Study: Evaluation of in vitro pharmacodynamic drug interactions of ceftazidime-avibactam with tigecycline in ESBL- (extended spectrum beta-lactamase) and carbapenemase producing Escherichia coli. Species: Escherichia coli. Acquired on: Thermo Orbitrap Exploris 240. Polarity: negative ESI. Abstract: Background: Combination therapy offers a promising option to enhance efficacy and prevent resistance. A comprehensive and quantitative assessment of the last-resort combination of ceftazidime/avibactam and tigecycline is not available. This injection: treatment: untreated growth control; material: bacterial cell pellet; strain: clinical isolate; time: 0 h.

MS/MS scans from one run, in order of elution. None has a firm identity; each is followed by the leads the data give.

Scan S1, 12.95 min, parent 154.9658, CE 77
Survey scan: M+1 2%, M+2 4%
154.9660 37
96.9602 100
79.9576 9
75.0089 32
Precursor loses SO3 to 75.0089. Likely 2-(sulfooxy)acetic acid, O=C(O)COS(=O)(=O)O (C2H4O6S, [M-H]-). Likely class: Organic sulfuric acids and derivatives.
Possible structures for C2H4O6S [M-H]- (probability): 2-(sulfooxy)acetic acid, O=C(O)COS(=O)(=O)O: 0.79; none of these: 0.21

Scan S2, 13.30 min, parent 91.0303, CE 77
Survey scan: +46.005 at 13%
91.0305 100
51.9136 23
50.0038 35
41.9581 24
C5H3N2-; most likely C5H4N2 as [M-H]-. No structure assigned.

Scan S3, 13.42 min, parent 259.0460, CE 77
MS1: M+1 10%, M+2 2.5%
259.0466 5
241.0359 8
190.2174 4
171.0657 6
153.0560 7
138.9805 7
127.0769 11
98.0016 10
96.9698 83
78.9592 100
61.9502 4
No annotation.

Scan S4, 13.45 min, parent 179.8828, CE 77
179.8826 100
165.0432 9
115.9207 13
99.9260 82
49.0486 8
Reads as inorganic or metal-containing ion.

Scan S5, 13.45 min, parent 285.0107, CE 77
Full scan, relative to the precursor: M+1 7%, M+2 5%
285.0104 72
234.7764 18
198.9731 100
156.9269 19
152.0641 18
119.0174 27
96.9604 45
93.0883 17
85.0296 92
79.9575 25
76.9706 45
Reads as inorganic or metal-containing ion.

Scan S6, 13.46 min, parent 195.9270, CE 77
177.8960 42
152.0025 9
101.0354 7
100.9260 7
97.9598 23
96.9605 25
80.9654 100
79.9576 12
Reads as inorganic or metal-containing ion. The spectrum may be mixed.

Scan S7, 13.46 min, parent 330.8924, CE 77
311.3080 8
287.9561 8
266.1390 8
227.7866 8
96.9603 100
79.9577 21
Reads as inorganic or metal-containing ion.

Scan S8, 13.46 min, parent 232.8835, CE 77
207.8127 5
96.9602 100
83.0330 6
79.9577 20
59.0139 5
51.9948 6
Reads as inorganic or metal-containing ion.

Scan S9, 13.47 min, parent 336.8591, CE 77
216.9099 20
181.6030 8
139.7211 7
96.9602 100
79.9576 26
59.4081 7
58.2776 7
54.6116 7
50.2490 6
Reads as inorganic or metal-containing ion.

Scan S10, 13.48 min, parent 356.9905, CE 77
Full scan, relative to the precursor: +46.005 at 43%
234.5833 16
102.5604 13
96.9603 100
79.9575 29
Best ion formula, uncertain: C8H11N2O10P2-. Another ion of the same compound would help confirm this.

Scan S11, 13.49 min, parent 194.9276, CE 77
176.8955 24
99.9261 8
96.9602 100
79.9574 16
Reads as inorganic or metal-containing ion.

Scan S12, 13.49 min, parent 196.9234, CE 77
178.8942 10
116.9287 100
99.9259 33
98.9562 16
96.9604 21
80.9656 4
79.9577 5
Reads as inorganic or metal-containing ion. The spectrum may be mixed.

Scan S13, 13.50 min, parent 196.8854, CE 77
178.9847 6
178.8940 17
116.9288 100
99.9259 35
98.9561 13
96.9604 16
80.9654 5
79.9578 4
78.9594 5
Reads as inorganic or metal-containing ion. The spectrum may be mixed.

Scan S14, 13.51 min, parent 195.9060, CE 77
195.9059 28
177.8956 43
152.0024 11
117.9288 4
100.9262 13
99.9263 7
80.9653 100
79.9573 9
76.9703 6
Reads as inorganic or metal-containing ion. The spectrum may be mixed.

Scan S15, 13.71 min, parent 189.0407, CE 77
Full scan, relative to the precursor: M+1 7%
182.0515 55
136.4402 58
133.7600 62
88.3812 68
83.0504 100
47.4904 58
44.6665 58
Ion formula C7H9O6-; adduct and structure open. This scan alone may not settle the call. Some main peaks are unassigned, so the spectrum may be mixed.

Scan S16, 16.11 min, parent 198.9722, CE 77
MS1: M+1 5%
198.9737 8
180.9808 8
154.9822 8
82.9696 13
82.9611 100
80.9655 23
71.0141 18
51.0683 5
Reads as inorganic or metal-containing ion.

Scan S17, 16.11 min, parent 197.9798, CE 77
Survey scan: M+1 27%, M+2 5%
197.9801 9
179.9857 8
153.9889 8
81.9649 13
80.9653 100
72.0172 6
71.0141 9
C4H5O7S-; most likely C4H6O7S as [M-H]-. No structure assigned. The selected precursor is its M+1 isotope peak.

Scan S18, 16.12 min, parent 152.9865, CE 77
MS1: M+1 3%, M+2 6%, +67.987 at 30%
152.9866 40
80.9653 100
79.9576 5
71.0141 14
[M-H]- of C3H6O5S; best candidate, uncertain: 3-Sulfopropanoic acid, O=C(O)CCS(=O)(=O)O. Likely class: Organic sulfonic acids and derivatives.
Possible structures for C3H6O5S [M-H]- (probability): 3-Sulfopropanoic acid, O=C(O)CCS(=O)(=O)O: 0.58; 3-hydroxy-2-oxopropane-1-sulfonic acid, O=C(CO)CS(=O)(=O)O: 0.05; none of these: 0.37

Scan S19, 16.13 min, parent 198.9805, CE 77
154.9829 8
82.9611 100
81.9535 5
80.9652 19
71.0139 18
Reads as inorganic or metal-containing ion. The spectrum may be mixed.

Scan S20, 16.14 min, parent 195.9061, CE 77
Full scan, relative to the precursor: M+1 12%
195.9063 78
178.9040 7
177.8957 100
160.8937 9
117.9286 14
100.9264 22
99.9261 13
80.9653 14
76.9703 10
Reads as inorganic or metal-containing ion.

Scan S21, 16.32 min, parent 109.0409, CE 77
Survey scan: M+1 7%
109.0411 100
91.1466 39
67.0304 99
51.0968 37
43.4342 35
Precursor loses C2H2O to 67.0304. Ion formula C5H5N2O-; adduct and structure open. This scan alone may not settle the call.

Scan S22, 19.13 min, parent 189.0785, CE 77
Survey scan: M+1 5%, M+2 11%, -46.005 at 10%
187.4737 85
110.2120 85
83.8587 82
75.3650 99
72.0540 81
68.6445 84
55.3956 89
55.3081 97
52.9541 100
Ion formula C9H9N4O-; adduct and structure open. Another ion of the same compound would help confirm this. Some main peaks are unassigned, so the spectrum may be mixed.

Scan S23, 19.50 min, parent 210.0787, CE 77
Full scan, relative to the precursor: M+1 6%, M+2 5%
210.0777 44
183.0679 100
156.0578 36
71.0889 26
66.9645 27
Precursor loses HCN to 183.0679. C11H8N5-; most likely C11H9N5 as [M-H]-. No structure assigned.

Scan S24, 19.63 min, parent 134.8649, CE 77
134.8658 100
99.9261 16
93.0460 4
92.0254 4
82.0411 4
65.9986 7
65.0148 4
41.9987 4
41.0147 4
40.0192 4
No annotation. The spectrum may be mixed.
